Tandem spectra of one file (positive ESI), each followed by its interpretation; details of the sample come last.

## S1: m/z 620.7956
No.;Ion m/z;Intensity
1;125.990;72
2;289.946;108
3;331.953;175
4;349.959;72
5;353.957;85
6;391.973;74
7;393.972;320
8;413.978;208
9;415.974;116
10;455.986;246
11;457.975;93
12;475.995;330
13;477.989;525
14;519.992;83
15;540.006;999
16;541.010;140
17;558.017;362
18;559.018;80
Likely inorganic or metal-containing ion. Eluted at 1.8 min.

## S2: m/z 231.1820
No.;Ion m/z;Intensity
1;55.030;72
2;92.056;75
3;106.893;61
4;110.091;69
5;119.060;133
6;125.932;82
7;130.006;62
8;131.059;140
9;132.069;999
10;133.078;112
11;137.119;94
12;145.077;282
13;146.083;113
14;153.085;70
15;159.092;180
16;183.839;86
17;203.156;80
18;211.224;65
[M+H]+ of C15H22N2; best candidate, uncertain: 2-octyl-1H-benzimidazole, CCCCCCCCc1nc2ccccc2[nH]1. Likely class: Benzimidazoles. A better scan would help confirm this. Eluted at 4.7 min.
Peaks:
- 55.030 C2H3N2+
- 119.060 C7H7N2+
- 131.059 C8H7N2+
- 133.078 C8H9N2+
- 145.077 C9H9N2+
- 159.092 C10H11N2+
- 203.156 C13H19N2+
Structure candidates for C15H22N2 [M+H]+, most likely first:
- 2-octyl-1H-benzimidazole, CCCCCCCCc1nc2ccccc2[nH]1 58%
- not listed 42%

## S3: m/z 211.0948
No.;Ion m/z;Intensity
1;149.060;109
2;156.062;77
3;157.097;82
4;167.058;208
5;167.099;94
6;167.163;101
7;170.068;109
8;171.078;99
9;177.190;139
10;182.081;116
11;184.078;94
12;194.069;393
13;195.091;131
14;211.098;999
Ion formula probably C12H11N4+. A better scan would help confirm this. Eluted at 4.1 min.

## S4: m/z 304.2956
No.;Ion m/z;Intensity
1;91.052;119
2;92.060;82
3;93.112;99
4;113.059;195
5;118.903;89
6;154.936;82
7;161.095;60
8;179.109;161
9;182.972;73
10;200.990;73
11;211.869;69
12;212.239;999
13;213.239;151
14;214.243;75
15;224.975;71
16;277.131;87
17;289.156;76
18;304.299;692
[M]+ of C21H38N; a weak lead is Benzododecinium, CCCCCCCCCCCC[N+](C)(C)Cc1ccccc1 or something close to it. Eluted at 6.4 min.
Peaks:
- 91.052 C7H7+
- 212.239 C14H30N+
- 304.299 precursor
Structure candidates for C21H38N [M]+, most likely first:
- Benzododecinium, CCCCCCCCCCCC[N+](C)(C)Cc1ccccc1 43%
- benzyl-decyl-diethylazanium, CCCCCCCCCC[N+](CC)(CC)Cc1ccccc1 3%
- not listed 54%

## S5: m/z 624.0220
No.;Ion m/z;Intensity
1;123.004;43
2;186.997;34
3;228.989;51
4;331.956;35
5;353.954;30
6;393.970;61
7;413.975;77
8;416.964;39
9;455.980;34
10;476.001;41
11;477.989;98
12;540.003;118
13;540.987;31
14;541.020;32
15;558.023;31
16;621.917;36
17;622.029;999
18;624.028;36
Likely inorganic or metal-containing ion. Eluted at 7.7 min.

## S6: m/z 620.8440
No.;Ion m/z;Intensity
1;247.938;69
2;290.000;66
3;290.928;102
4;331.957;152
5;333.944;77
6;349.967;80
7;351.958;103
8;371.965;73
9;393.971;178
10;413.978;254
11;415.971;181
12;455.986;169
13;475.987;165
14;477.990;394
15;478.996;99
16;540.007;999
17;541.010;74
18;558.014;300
Likely inorganic or metal-containing ion. Eluted at 4.2 min.

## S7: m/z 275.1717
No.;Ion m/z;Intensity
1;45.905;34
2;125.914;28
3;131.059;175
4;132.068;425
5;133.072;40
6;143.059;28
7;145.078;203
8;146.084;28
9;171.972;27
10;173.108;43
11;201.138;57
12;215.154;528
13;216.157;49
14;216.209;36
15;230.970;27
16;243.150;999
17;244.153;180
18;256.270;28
C16H23N2O2+; most likely C16H22N2O2 as [M+H]+. No structure assigned. A better scan would help confirm this. Eluted at 3.9 min.
Peaks:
- 131.059 C8H7N2+
- 145.078 C9H9N2+
- 173.108 C11H13N2+
- 201.138 C13H17N2+
- 215.154 C14H19N2+
- 243.150 C15H19N2O+
Structure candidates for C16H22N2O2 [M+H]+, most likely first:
- COC(=O)CCCCCCCc1nc2ccccc2[nH]1 (in silico) 20%
- not listed 80%

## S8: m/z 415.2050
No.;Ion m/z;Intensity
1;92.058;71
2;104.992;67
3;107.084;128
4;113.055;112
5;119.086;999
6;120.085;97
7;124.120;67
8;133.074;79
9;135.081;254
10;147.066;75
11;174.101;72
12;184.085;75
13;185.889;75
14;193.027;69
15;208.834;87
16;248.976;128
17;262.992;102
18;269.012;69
C22H32NaO6+; most likely C22H32O6 as [M+Na]+. No structure assigned. Eluted at 6.4 min.
Peaks:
- 119.086 C9H11+
- 135.081 C9H11O+
- 147.066 C6H11O4+
Structure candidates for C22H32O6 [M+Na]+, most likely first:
- CC(=O)OC1(C)C(OC(=O)C2(C)OC2C)CCC2(C)CC(=O)C(=C(C)C)CC21 10%
- not listed 90%

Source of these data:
Acquired on: impact
This injection: extract: C18 solid-phase filter; material: sea surface water; method: injection 20 uL
Study: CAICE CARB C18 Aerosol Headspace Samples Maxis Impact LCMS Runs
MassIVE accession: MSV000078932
